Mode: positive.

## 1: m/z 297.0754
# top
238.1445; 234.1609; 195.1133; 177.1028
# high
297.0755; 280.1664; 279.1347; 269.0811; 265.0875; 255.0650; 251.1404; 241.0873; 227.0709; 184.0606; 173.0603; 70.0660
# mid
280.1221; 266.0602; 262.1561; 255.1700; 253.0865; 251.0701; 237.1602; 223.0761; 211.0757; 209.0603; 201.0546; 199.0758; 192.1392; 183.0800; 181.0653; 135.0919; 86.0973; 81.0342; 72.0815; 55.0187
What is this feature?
Losses from the precursor: CO to 269.0811, C2H2O to 255.0650, C2H2O3 to 223.0761, C3H2O3 to 211.0757. Fragments with one fitting formula: 135.0919 C8H11N2+, 86.0973 C5H12N+, 81.0342 C5H5O+, 72.0815 C4H10N+. Observed at 7.9 min.

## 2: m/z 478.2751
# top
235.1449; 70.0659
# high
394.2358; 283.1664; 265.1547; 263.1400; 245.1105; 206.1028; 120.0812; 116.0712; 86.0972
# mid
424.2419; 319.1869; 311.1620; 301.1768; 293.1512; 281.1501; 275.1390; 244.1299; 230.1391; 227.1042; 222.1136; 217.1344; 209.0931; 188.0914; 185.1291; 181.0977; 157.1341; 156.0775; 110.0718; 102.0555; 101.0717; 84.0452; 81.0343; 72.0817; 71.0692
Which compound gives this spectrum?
Fragments with one fitting formula: 157.1341 C8H17N2O+, 156.0775 C6H10N3O2+, 120.0812 C8H10N+, 116.0712 C5H10NO2+, 110.0718 C5H8N3+, 102.0555 C4H8NO2+, 101.0717 C4H9N2O+, 86.0972 C5H12N+, 84.0452 C4H6NO+, 81.0343 C5H5O+, 70.0659 C4H8N+. Observed at 7.9 min.

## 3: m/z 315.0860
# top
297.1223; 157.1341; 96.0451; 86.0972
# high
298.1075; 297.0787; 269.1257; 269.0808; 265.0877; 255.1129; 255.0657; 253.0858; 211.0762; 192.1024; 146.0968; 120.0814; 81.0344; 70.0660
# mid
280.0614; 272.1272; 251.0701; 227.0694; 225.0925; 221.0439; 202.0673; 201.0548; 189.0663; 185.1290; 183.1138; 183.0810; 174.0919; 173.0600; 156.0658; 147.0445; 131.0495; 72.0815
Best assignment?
Reads as metal adduct ion. Confidence 0.55. Observed at 7.9 min.

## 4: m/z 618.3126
# top
279.1348 [C14H19N2O4+]; 227.1033 [C10H15N2O4+]; 70.0659 [C4H8N+]
# high
199.1082 [C9H15N2O3+]
# mid
392.2217; 360.1927 [C19H26N3O4+]; 340.1868; 263.1395 [C14H19N2O3+]; 259.0927 [C10H15N2O6+]; 245.1334 [C19H17+]; 217.1345 [C13H17N2O+]; 213.1240 [C10H17N2O3+]; 211.1452 [C11H19N2O2+]; 120.0814 [C8H10N+]; 116.0712 [C5H10NO2+]; 86.0972 [C5H12N+]
# low
356.1446; 231.0987; 183.1497; 110.0716; 84.0451
Annotation?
Tentatively CC(C)CC(NC(=O)C(CCC(=O)O)NC(=O)C1CCCN1)C(=O)N1CCCC1C(=O)NC(Cc1ccc(O)cc1)C(=O)O or a related isomer (C30H43N5O9, [M+H]+). Confidence 0.52. Observed at 7.9 min.

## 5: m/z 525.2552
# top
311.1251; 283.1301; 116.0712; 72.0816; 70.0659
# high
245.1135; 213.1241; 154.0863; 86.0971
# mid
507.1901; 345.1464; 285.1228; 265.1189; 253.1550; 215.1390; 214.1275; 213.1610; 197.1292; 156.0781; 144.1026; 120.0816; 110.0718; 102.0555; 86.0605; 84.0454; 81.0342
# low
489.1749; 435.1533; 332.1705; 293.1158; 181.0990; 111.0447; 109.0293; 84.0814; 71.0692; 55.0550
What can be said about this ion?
Fragments with one fitting formula: 120.0816 C8H10N+, 116.0712 C5H10NO2+, 110.0718 C5H8N3+, 102.0555 C4H8NO2+, 86.0971 C5H12N+, 81.0342 C5H5O+, 72.0816 C4H10N+, 70.0659 C4H8N+. Observed at 7.9 min.

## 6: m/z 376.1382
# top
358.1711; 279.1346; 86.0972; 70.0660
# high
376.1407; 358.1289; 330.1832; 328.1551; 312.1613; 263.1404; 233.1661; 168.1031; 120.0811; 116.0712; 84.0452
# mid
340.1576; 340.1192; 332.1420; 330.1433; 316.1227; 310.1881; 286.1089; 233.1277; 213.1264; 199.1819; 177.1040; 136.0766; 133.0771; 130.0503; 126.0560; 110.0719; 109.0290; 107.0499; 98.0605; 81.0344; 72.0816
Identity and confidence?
Losses from the precursor: H2O to 358.1289. Fragments with one fitting formula: 168.1031 C9H14NO2+, 136.0766 C8H10NO+, 133.0771 C8H9N2+, 130.0503 C5H8NO3+, 126.0560 C6H8NO2+, 120.0811 C8H10N+, 116.0712 C5H10NO2+, 110.0719 C5H8N3+, 109.0290 C6H5O2+, 107.0499 C7H7O+, 98.0605 C5H8NO+, 86.0972 C5H12N+, 84.0452 C4H6NO+, 81.0344 C5H5O+, 72.0816 C4H10N+. Observed at 7.9 min.

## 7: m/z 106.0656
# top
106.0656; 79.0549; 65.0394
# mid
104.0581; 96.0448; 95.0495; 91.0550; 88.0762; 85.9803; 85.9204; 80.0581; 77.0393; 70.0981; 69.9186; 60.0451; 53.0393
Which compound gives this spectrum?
Losses from the precursor: HCN to 79.0549. Fragments with one fitting formula: 91.0550 C7H7+, 79.0549 C6H7+, 77.0393 C6H5+, 53.0393 C4H5+. Observed at 7.9 min.

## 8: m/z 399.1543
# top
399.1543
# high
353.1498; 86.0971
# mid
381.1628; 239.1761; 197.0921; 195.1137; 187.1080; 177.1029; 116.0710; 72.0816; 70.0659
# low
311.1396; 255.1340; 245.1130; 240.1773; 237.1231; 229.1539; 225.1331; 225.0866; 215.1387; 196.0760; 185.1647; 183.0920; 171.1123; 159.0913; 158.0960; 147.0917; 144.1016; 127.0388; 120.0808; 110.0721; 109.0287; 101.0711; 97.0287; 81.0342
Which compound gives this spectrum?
Losses from the precursor: CH2O2 to 353.1498, C8H13NO5 to 196.0760. Fragments with one fitting formula: 120.0808 C8H10N+, 116.0710 C5H10NO2+, 110.0721 C5H8N3+, 109.0287 C6H5O2+, 101.0711 C4H9N2O+, 97.0287 C5H5O2+, 86.0971 C5H12N+, 81.0342 C5H5O+, 72.0816 C4H10N+, 70.0659 C4H8N+. Observed at 7.9 min.

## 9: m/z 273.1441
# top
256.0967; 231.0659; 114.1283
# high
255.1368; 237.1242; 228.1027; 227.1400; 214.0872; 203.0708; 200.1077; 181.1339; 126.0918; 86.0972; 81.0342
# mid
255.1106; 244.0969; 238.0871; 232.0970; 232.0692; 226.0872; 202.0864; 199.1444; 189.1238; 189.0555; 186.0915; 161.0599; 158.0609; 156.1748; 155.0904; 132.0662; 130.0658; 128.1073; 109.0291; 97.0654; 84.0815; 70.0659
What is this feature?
Ion formula probably C12H21N2O5+. This ion alone may not settle the call. Observed at 7.9 min.

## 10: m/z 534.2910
# top
213.1240 [C10H17N2O3+]; 70.0660 [C4H8N+]
# high
116.0712 [C5H10NO2+]; 86.0972 [C5H12N+]
# mid
297.1467 [C14H21N2O5+]; 258.0972; 211.1442 [C11H19N2O2+]; 198.0764 [C9H12NO4+]; 183.1497 [C10H19N2O+]; 120.0810 [C8H10N+]; 110.0714 [C5H8N3+]; 102.0555 [C4H8NO2+]; 84.0451 [C4H6NO+]; 72.0816 [C4H10N+]
# low
277.1913; 274.1547; 255.1351; 85.0291; 81.0340
Best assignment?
Ion formula probably C26H40N5O7+. Confidence 0.60. Observed at 7.9 min.

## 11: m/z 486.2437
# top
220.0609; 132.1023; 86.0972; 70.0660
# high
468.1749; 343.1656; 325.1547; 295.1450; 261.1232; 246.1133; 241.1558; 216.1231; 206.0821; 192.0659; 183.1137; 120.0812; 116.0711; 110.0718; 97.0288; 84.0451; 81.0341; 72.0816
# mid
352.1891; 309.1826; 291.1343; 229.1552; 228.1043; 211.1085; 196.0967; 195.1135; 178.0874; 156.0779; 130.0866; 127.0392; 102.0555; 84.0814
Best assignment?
Fragments with one fitting formula: 156.0779 C6H10N3O2+, 132.1023 C6H14NO2+, 130.0866 C6H12NO2+, 127.0392 C6H7O3+, 120.0812 C8H10N+, 116.0711 C5H10NO2+, 110.0718 C5H8N3+, 102.0555 C4H8NO2+, 97.0288 C5H5O2+, 86.0972 C5H12N+, 84.0814 C5H10N+, 84.0451 C4H6NO+, 81.0341 C5H5O+, 72.0816 C4H10N+. Observed at 7.9 min.

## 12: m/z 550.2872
# top
251.1395 [C13H19N2O3+]; 70.0660 [C4H8N+]
# high
550.2823; 279.1353 [C14H19N2O4+]; 181.0980 [C9H13N2O2+]; 173.0927 [C7H13N2O3+]; 86.0972 [C5H12N+]; 72.0816 [C4H10N+]
# mid
378.2013; 350.2063; 322.1217; 321.1186; 280.1654; 253.1183; 245.1137 [C10H17N2O5+]; 227.1031 [C10H15N2O4+]; 213.1231; 211.1439; 199.1082 [C9H15N2O3+]; 184.0977 [C9H14NO3+]; 183.1496 [C10H19N2O+]; 171.1128 [C8H15N2O2+]; 169.1332; 166.0865 [C9H12NO2+]; 156.0770 [C6H10N3O2+]; 130.0501 [C5H8NO3+]; 120.0808 [C8H10N+]; 116.0712 [C5H10NO2+]; 110.0717 [C5H8N3+]; 102.0553 [C4H8NO2+]; 97.0288 [C5H5O2+]; 96.0453 [C5H6NO+]; 84.0452 [C4H6NO+]; 81.0339 [C5H5O+]
# low
187.1086; 144.1023
What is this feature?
Ion formula probably C26H40N5O8+. Confidence 0.56. Observed at 7.9 min.

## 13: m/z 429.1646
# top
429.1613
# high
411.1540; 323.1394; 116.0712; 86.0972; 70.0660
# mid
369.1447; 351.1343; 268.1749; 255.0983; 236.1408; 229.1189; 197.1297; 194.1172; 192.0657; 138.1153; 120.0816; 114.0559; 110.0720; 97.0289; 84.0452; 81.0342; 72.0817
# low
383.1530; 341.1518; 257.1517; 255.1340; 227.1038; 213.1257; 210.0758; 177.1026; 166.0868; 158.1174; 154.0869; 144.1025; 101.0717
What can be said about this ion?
Losses from the precursor: C2H4O2 to 369.1447. Fragments with one fitting formula: 154.0869 C8H12NO2+, 144.1025 C7H14NO2+, 120.0816 C8H10N+, 116.0712 C5H10NO2+, 114.0559 C5H8NO2+, 110.0720 C5H8N3+, 101.0717 C4H9N2O+, 97.0289 C5H5O2+, 86.0972 C5H12N+, 84.0452 C4H6NO+, 81.0342 C5H5O+. Observed at 7.9 min.

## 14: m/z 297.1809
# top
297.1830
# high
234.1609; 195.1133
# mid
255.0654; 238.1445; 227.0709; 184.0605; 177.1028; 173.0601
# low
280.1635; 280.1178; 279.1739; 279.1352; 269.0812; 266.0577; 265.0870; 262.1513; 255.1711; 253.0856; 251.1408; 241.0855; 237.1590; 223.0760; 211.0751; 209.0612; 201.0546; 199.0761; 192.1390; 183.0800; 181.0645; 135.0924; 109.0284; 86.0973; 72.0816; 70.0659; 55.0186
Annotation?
Ion formula probably C15H25N2O4+. Observed at 7.9 min.

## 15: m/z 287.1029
# top
270.1130
# high
259.1445; 259.1084 [C14H15N2O3+ (CO lost)]; 241.0973 [C14H13N2O2+ (CH2O2 lost)]; 163.0759 [C10H11O2+]; 112.0763 [C6H10NO+]; 86.0972; 72.0816; 70.0660 [C4H8N+]
# mid
270.0802; 269.1301; 269.0950; 257.1007; 252.1011; 246.1128; 245.1289; 242.1192; 239.1033; 225.1035 [C14H13N2O+ (CH2O3 lost)]; 224.1082; 198.0555 [C12H8NO2+ (C3H7NO2 lost)]; 184.1341; 162.0559 [C9H8NO2+]; 158.1181; 158.0611 [C10H8NO+]; 149.0601 [C9H9O2+]; 144.1029; 131.0495 [C9H7O+]; 122.0608 [C7H8NO+]; 120.0813 [C8H10N+]; 116.0712 [C5H10NO2+]; 109.0290 [C6H5O2+]; 107.0497 [C7H7O+]; 99.0448 [C5H7O2+]; 84.0453 [C4H6NO+]; 81.0344 [C5H5O+]
Annotation?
Ion formula probably C15H15N2O4+. Confidence 0.84. Observed at 7.9 min.

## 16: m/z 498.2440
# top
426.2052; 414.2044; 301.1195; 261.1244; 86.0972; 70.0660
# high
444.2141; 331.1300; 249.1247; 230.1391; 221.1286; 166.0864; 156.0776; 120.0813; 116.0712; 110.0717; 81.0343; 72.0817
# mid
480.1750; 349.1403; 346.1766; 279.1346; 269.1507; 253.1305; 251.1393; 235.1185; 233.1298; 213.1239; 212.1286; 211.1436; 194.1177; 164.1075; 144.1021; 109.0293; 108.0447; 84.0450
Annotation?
Losses from the precursor: 3 H2O to 444.2141. Fragments with one fitting formula: 164.1075 C10H14NO+, 156.0776 C6H10N3O2+, 144.1021 C7H14NO2+, 120.0813 C8H10N+, 116.0712 C5H10NO2+, 110.0717 C5H8N3+, 109.0293 C6H5O2+, 108.0447 C6H6NO+, 86.0972 C5H12N+, 84.0450 C4H6NO+, 81.0343 C5H5O+, 70.0660 C4H8N+. Observed at 7.9 min.

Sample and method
Source given for the study: cereal vinegar sediment (food)
MS platform: Q Exactive HF-X
Extract: 80% methanol
Material: cereal vinegar sediment
Method: positive mode, HSS T3, Q Exactive HF-X
Project: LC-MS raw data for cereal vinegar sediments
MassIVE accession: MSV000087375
